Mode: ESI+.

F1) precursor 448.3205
strong (>30%): 110.0599 [C6H8NO+] 339.2679 [C24H35O+] 155.0102 136.9997 321.2571 [C24H33+] 448.3217 [C30H42NO2+ (precursor)] 95.0854 [C7H11+] 313.2732 81.0699 [C6H9+]
medium (5-30%): 133.1010 [C10H13+] 192.1016 [C11H14NO2+] 215.1792 [C16H23+] 109.1011 [C8H13+] 107.0855 [C8H11+] 57.0704 [C4H9+] 135.1168 [C10H15+] 121.1011 [C9H13+] 147.1167 [C11H15+] 98.9841 161.1323 [C12H17+] 201.1637 [C15H21+] 119.0854 [C9H11+]
Annotation: C30H42NO2+; most likely C30H45NO4 as [M+H-2H2O]+. No structure assigned. Class: Steroids and steroid derivatives. Retention 6.5 min.

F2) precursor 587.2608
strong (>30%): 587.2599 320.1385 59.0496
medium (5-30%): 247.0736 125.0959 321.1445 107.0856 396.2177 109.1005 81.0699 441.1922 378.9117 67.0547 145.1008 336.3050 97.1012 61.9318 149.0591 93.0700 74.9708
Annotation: Low-mass fragments fit 145.1008 C11H13+, 125.0959 C8H13O+, 107.0856 C8H11+, 97.1012 C7H13+, 93.0700 C7H9+, 81.0699 C6H9+, 67.0547 C5H7+, 59.0496 C3H7O+. No formula scored well. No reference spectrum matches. Retention 6.1 min.

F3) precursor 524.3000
strong (>30%): 339.2889 [C21H39O3+] 88.0393 [C3H6NO2+] 184.0735 [C5H15NO4P+] 106.0499 [C3H8NO3+]
medium (5-30%): 155.0100 [C3H8O5P+] 95.0857 [C7H11+] 83.0856 [C6H11+] 69.0701 [C5H9+] 121.1011 [C9H13+] 81.0701 [C6H9+] 98.9842 [H4O4P+] 60.0449 [C2H6NO+] 125.0960 [C8H13O+] 109.1011 [C8H13+] 93.0699 [C7H9+] 97.1014 [C7H13+] 185.0770 107.0854 [C8H11+] 135.1162 [C10H15+] 265.2526 [C18H33O+] 340.2911 97.0648 [C6H9O+]
Annotation: Likely the lipid LPS 18:1 (C24H46NO9P, [M+H]+). Retention 6.3 min.

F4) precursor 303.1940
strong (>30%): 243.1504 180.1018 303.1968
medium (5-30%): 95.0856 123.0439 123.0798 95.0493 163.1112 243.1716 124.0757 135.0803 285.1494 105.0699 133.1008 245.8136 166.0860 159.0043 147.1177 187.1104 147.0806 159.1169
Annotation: Tentative composition C19H27O3+. This scan alone may not settle the call. Retention 4.6 min.

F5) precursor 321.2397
strong (>30%): 321.2399 [C18H34NaO3+ (precursor)]
medium (5-30%): 95.0854 [C7H11+] 107.0856 [C8H11+] 95.0490 [C6H7O+] 109.1013 [C8H13+] 81.0700 [C6H9+] 123.0801 [C8H11O+] 119.0854 [C9H11+] 135.0797 [C9H11O+] 163.1123 [C11H15O+]
weak (<5%): 303.2304 109.0642 [C7H9O+] 67.0544 [C5H7+] 99.0443 [C5H7O2+] 140.0370 149.0956 [C10H13O+] 201.8001 145.1006 [C11H13+] 89.0400 71.0495 [C4H7O+]
Annotation: Tentative composition C18H34NaO3+. Another ion of the same compound would help confirm this. Retention 5.3 min.

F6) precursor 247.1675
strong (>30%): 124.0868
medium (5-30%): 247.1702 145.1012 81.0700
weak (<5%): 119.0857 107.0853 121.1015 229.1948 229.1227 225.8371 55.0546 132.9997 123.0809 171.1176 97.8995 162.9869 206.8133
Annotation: The ion at 124.0868 would be the monomer if this is a proton-bound dimer. Low-mass fragments fit 145.1012 C11H13+, 124.0868 C6H10N3+, 81.0700 C6H9+. No formula scored well. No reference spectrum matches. Retention 6.0 min.

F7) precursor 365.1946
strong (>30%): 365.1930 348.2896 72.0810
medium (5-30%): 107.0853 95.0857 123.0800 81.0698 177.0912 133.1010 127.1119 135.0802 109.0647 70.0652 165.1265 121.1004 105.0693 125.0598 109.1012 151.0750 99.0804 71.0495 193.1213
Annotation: Low-mass fragments fit 135.0802 C9H11O+, 133.1010 C10H13+, 127.1119 C8H15O+, 125.0598 C7H9O2+, 123.0800 C8H11O+, 109.1012 C8H13+, 109.0647 C7H9O+, 107.0853 C8H11+, 105.0693 C8H9+, 99.0804 C6H11O+, 95.0857 C7H11+, 81.0698 C6H9+, 72.0810 C4H10N+, 71.0495 C4H7O+, 70.0652 C4H8N+. Commonly read as 70.0652 (proline immonium), though other structures fit. No formula scored well. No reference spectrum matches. Retention 4.6 min.

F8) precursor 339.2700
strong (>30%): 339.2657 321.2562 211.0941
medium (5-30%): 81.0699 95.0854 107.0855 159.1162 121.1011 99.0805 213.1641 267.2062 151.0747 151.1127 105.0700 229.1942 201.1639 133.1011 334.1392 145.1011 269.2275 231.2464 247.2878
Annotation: Low-mass fragments fit 145.1011 C11H13+, 133.1011 C10H13+, 121.1011 C9H13+, 107.0855 C8H11+, 105.0700 C8H9+, 99.0805 C6H11O+, 95.0854 C7H11+, 81.0699 C6H9+. No formula scored well. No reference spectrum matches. Retention 5.3 min.

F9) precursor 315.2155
strong (>30%): 125.0960 [C8H13O+] 97.1011 [C7H13+] 99.0804 [C6H11O+] 189.1119 [C9H17O4+] 71.0857 [C5H11+]
medium (5-30%): 315.2188 [C17H31O5+ (precursor)] 55.0547 [C4H7+] 107.0854 [C8H11+] 83.0855 [C6H11+] 143.1068 [C8H15O2+] 81.0700 [C6H9+] 67.0545 [C5H7+] 135.0804 [C9H11O+] 79.0544 [C6H7+] 171.1017 [C9H15O3+] 57.0340 [C3H5O+] 95.0855 [C7H11+]
weak (<5%): 171.1156 93.0699 [C7H9+] 69.0701 69.0336 126.0992
Annotation: Tentative composition C17H31O5+. Retention 5.4 min.

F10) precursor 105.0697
strong (>30%): 105.0698 [C8H9+ (precursor)]
medium (5-30%): 79.0544 [C6H7+ (C2H2 lost)] 103.0542 53.0391 [C4H5+ (C4H4 lost)] 95.0490
weak (<5%): 97.0075 64.9276 58.0655 80.0576 65.9771 94.9527 89.9654 66.0716 50.0469
Annotation: C8H9+; most likely C8H10O as [M+H-H2O]+. No structure assigned. This scan alone may not settle the call. Retention 5.1 min.
Structure candidates for C8H10O [M+H-H2O]+, most likely first: 2-Phenylethanol, OCCc1ccccc1, p=12%; 1-Phenylethanol, CC(O)c1ccccc1, p=3%; 2-Ethylphenol, CCc1ccccc1O, p=3%; 4-Methylbenzyl alcohol, Cc1ccc(CO)cc1, p=3%; 4-Ethylphenol, CCc1ccc(O)cc1, p=3%; none of these, p=76%

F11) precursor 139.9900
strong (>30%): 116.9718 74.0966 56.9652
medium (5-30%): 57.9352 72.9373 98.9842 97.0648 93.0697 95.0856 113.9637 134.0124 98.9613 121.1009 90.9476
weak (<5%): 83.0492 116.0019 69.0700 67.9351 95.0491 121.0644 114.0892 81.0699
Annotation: Likely inorganic or metal-containing ion. Retention 6.0 min.

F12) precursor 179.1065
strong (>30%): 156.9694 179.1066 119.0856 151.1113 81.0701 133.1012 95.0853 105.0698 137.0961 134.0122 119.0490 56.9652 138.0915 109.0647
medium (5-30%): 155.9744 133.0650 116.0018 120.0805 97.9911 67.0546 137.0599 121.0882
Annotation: Mass differences fit CO to 151.1113, C2H2O to 137.0961, CH2O2 to 133.1012, C2H4O2 to 119.0856. Low-mass fragments fit 151.1113 C10H15O+, 138.0915 C8H12NO+, 137.0961 C9H13O+, 137.0599 C8H9O2+, 133.1012 C10H13+, 120.0805 C8H10N+, 119.0856 C9H11+, 109.0647 C7H9O+, 105.0698 C8H9+, 95.0853 C7H11+, 81.0701 C6H9+, 67.0546 C5H7+. Commonly read as 120.0805 (phenylalanine immonium), though other structures fit. No formula scored well. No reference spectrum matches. Retention 5.5 min.

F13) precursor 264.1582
strong (>30%): 264.1590 [C15H22NO3+ (precursor)] 134.0964 [C9H12N+] 95.0854 [C7H11+] 119.0858 [C9H11+]
medium (5-30%): 165.0907 [C10H13O2+ (C5H9NO lost)] 183.1016 [C10H15O3+ (C5H7N lost)] 135.0805 [C9H11O+] 109.0648 [C7H9O+] 99.0439 [C5H7O2+] 123.0803 [C8H11O+] 137.0959 [C9H13O+] 107.0854 [C8H11+] 159.1164 [C12H15+] 163.1121 [C11H15O+] 93.0699 [C7H9+] 146.0965 [C10H12N+] 81.0699 [C6H9+] 149.0957 [C10H13O+] 105.0697 [C8H9+] 109.1012 [C8H13+] 246.1486 [C15H20NO2+ (H2O lost)] 85.0650 [C5H9O+]
Annotation: Tentative composition C15H22NO3+. Retention 4.7 min.

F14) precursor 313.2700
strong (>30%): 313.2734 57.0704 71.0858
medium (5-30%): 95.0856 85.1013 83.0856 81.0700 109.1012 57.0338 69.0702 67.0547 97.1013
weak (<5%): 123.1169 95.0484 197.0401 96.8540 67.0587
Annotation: Low-mass fragments fit 109.1012 C8H13+, 97.1013 C7H13+, 95.0856 C7H11+, 85.1013 C6H13+, 83.0856 C6H11+, 81.0700 C6H9+, 71.0858 C5H11+, 69.0702 C5H9+, 67.0547 C5H7+, 57.0704 C4H9+, 57.0338 C3H5O+. No formula scored well. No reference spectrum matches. Retention 6.0 min.

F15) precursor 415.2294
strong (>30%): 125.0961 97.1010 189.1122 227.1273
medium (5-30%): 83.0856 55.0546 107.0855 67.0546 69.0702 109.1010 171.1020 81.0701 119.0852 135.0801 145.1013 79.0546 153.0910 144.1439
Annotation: Formula candidates: C19H36NaO8+ 0.52. If right, neutral C19H36O8, [M+Na]+. If C19H36NaO8+: peaks explained: 227.1273 C12H19O4+, 189.1122 C9H17O4+, 171.1020 C9H15O3+, 153.0910 C9H13O2+, 145.1013 C11H13+, 135.0801 C9H11O+, 125.0961 C8H13O+, 119.0852 C9H11+, 109.1010 C8H13+, 107.0855 C8H11+, 97.1010 C7H13+, 83.0856 C6H11+, 81.0701 C6H9+, 79.0546 C6H7+, 69.0702 C5H9+, 67.0546 C5H7+, 55.0546 C4H7+. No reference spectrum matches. Retention 6.5 min.

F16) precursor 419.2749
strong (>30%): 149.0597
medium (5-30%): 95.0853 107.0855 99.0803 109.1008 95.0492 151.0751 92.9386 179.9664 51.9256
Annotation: Low-mass fragments fit 109.1008 C8H13+, 107.0855 C8H11+, 99.0803 C6H11O+, 95.0853 C7H11+, 95.0492 C6H7O+. No formula scored well. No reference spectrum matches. Retention 5.8 min.

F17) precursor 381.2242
strong (>30%): 381.2227 [C19H34NaO6+ (precursor)]
medium (5-30%): 107.0855 [C8H11+] 95.0857 [C7H11+] 155.0103 81.0700 [C6H9+] 69.0702 [C5H9+] 98.9840 358.8480 233.7386 171.8440
weak (<5%): 97.1012 [C7H13+]
Annotation: C19H34NaO6+; most likely C19H34O6 as [M+Na]+. No structure assigned. Class: Fatty Acyls. Another ion of the same compound would help confirm this. Retention 6.1 min.

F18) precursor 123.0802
strong (>30%): 123.0804 [C8H11O+ (precursor)] 72.9373 81.0700 [C6H9+ (C2H2O lost)] 95.0855 [C7H11+ (CO lost)]
medium (5-30%): 67.0545 [C5H7+ (C3H4O lost)] 90.9476 79.0180 [C5H3O+ (C3H8 lost)] 88.0232 95.0491 [C6H7O+ (C2H4 lost)] 93.0698 [C7H9+ (CH2O lost)] 56.9653 79.0545 [C6H7+ (C2H4O lost)] 108.9586
weak (<5%): 113.9637 55.0547 [C4H7+ (C4H4O lost)] 100.0244 105.0699 [C8H9+ (H2O lost)] 83.0604 55.9348 81.0335 [C5H5O+ (C3H6 lost)] 53.0390 108.0566
Annotation: C8H11O+; most likely C8H10O as [M+H]+. No structure assigned. Retention 5.3 min.

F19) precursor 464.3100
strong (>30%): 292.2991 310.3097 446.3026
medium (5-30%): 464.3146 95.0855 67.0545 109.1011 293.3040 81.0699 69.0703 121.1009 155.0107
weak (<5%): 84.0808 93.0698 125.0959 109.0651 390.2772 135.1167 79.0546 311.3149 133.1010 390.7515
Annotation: Formula candidates: C25H42N3O5+ 0.78. If right, neutral C25H41N3O5, [M+H]+. If C25H42N3O5+: fragments: 446.3026 C25H40N3O4+, 292.2991 C20H38N+, 135.1167 C10H15+, 125.0959 C8H13O+, 121.1009 C9H13+, 109.1011 C8H13+, 109.0651 C7H9O+, 95.0855 C7H11+, 93.0698 C7H9+, 84.0808 C5H10N+, 81.0699 C6H9+, 69.0703 C5H9+, 67.0545 C5H7+. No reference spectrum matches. Retention 6.5 min.

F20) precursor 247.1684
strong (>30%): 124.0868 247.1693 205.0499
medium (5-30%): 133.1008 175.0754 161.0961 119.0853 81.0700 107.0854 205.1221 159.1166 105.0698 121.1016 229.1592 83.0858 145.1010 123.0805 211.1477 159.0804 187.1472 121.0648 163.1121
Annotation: Tentative composition C16H23O2+. Retention 5.4 min.

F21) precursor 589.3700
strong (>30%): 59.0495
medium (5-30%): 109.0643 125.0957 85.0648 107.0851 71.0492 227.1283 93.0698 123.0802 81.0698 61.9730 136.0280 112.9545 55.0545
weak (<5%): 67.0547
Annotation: Formula candidates: C32H54NaO8+ 0.62; C29H58KO9+ 0.15. If right, neutral C32H54O8, [M+Na]+. If C32H54NaO8+: fragment formulas: 227.1283 C12H19O4+, 125.0957 C8H13O+, 123.0802 C8H11O+, 109.0643 C7H9O+, 107.0851 C8H11+, 93.0698 C7H9+, 85.0648 C5H9O+, 81.0698 C6H9+, 71.0492 C4H7O+, 67.0547 C5H7+, 59.0495 C3H7O+, 55.0545 C4H7+. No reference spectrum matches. Retention 5.9 min.

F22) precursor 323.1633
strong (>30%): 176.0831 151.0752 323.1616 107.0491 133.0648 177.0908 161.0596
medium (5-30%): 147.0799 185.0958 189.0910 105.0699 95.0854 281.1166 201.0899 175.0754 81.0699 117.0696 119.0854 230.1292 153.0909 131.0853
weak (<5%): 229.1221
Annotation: Formula candidates: C21H23O3+ 0.90. If C21H23O3+: fragments: 281.1166 C18H17O3+, 229.1221 C15H17O2+, 201.0899 C13H13O2+, 189.0910 C12H13O2+, 185.0958 C13H13O+, 177.0908 C11H13O2+, 175.0754 C11H11O2+, 161.0596 C10H9O2+, 153.0909 C9H13O2+, 151.0752 C9H11O2+, 147.0799 C10H11O+, 133.0648 C9H9O+, 131.0853 C10H11+, 119.0854 C9H11+, 117.0696 C9H9+, 107.0491 C7H7O+, 105.0699 C8H9+, 95.0854 C7H11+, 81.0699 C6H9+. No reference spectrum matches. Retention 5.7 min.

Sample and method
Source: Homo sapiens
Acquired on: Q Exactive
Run details: extract: ethanol-water (9:1); method: C18 reverse phase, positive mode, Q Exactive; treatment: sleep restriction/sleep loss; material: stool; time: visit 2
Project: ONR Primary - Stool
MassIVE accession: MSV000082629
